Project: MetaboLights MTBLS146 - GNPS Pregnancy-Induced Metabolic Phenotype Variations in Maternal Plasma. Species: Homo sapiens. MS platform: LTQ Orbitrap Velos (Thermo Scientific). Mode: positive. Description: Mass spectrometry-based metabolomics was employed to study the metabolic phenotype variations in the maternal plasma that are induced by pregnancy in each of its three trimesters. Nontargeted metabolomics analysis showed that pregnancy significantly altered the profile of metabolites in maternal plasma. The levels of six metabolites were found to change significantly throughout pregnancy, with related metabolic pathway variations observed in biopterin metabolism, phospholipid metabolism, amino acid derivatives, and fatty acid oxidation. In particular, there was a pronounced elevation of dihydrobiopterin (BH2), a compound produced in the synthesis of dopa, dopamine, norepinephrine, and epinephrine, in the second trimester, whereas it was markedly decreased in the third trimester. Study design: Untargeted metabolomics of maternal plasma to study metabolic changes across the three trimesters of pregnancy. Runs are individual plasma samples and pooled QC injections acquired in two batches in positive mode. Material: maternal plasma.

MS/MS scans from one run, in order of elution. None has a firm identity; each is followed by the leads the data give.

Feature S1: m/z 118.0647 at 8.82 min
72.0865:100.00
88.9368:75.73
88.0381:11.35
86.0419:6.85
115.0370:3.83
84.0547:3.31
Ion formula probably C8H8N+. This scan alone may not settle the call. Some main peaks are unassigned, so the spectrum may be mixed.

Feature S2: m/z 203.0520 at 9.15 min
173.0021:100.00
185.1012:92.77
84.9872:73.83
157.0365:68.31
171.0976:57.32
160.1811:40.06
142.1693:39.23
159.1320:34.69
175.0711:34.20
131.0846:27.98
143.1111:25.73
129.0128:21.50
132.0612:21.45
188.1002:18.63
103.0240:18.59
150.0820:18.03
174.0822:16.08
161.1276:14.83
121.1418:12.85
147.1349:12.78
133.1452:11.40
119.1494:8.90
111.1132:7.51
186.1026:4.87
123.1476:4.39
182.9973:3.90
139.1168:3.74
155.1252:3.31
Ion formula probably C7H8N4NaO2+. This ion alone may not settle the call. Some main peaks are unassigned, so the spectrum may be mixed.

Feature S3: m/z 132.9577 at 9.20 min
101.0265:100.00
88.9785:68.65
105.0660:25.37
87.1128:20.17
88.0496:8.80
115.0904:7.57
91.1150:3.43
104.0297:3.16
Likely inorganic or metal-containing ion. This scan alone may not settle the call. Estimated probability 0.72.

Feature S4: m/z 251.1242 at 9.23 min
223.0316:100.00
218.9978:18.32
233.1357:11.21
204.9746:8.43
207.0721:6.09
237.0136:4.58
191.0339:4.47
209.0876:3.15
Ion formula probably C12H20NaO4+. This ion alone may not settle the call. Some main peaks are unassigned, so the spectrum may be mixed.

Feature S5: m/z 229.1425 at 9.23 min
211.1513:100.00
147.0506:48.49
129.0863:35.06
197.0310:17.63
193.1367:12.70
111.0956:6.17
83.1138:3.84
Ion formula probably C12H21O4+. This scan alone may not settle the call. Some main peaks are unassigned, so the spectrum may be mixed.

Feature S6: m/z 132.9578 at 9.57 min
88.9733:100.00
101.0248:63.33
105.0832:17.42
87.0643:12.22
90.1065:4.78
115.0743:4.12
Likely inorganic or metal-containing ion. This scan alone may not settle the call. Estimated probability 0.64.

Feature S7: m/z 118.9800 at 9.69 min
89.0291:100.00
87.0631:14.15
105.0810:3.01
Likely inorganic or metal-containing ion. This scan alone may not settle the call. Estimated probability 0.78.

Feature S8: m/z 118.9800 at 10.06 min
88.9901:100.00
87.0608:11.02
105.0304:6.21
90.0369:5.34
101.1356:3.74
Likely inorganic or metal-containing ion. This scan alone may not settle the call. Estimated probability 0.78.

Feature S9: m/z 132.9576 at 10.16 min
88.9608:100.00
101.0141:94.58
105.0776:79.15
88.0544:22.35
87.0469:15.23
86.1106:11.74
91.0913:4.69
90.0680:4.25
Likely inorganic or metal-containing ion. This scan alone may not settle the call. Estimated probability 0.74.

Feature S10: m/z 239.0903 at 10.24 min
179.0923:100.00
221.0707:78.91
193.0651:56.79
Ion formula probably C12H15O5+. This scan alone may not settle the call. Some main peaks are unassigned, so the spectrum may be mixed.

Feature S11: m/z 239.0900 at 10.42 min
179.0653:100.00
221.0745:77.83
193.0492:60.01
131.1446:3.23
Ion formula probably C12H15O5+. This scan alone may not settle the call. Some main peaks are unassigned, so the spectrum may be mixed.

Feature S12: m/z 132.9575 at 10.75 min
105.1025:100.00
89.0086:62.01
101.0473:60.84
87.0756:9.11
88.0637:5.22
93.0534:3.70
Likely inorganic or metal-containing ion. This scan alone may not settle the call. Estimated probability 0.63.

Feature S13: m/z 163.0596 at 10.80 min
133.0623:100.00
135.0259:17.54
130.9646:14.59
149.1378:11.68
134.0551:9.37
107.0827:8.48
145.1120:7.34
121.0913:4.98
Ion formula probably C6H11O5+. This scan alone may not settle the call. Some main peaks are unassigned, so the spectrum may be mixed.

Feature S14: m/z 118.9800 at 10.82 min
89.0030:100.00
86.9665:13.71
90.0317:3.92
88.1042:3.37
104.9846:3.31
Likely inorganic or metal-containing ion. This scan alone may not settle the call. Estimated probability 0.78.

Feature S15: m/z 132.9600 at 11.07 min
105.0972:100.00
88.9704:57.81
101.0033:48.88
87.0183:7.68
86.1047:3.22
Likely inorganic or metal-containing ion. This scan alone may not settle the call. Estimated probability 0.78.

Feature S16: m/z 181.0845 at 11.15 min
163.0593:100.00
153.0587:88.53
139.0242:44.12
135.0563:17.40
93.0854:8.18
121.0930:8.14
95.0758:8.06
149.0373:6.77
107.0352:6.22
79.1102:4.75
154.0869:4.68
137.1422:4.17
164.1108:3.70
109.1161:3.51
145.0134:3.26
Ion formula probably C10H13O3+. This scan alone may not settle the call. Some main peaks are unassigned, so the spectrum may be mixed.

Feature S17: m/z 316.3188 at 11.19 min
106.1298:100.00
Ion formula probably C19H42NO2+. This scan alone may not settle the call. Some main peaks are unassigned, so the spectrum may be mixed.

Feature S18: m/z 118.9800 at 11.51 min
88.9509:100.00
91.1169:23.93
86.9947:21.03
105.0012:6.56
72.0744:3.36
Likely inorganic or metal-containing ion. This scan alone may not settle the call. Estimated probability 0.78.

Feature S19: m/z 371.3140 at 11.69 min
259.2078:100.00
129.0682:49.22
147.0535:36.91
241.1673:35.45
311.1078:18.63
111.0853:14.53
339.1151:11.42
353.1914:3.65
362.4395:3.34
Ion formula probably C22H43O4+. This scan alone may not settle the call. Some main peaks are unassigned, so the spectrum may be mixed.
